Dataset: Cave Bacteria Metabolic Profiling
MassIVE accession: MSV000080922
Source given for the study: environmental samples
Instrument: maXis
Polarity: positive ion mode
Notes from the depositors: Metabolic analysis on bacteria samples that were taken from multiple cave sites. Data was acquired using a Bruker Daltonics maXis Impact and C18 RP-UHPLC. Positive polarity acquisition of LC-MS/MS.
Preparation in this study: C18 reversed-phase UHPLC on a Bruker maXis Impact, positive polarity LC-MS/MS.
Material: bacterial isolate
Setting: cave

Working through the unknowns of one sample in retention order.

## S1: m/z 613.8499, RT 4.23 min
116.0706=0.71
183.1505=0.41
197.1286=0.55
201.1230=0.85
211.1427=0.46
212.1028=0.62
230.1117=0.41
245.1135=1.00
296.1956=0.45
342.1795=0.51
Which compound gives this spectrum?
Small ions: 116.0706 C5H10NO2+. No formula scored well. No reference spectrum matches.

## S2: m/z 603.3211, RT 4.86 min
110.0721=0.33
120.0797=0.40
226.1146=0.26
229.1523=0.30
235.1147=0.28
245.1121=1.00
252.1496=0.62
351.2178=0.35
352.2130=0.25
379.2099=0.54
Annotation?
No formula scored well. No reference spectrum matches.

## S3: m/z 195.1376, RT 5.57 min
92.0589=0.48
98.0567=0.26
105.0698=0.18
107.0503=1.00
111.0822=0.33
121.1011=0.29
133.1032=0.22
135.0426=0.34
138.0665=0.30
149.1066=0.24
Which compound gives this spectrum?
Ion C12H19O2+, likely [M+H]+ of C12H18O2; structure open. Some main peaks are unassigned, so the spectrum may be mixed.
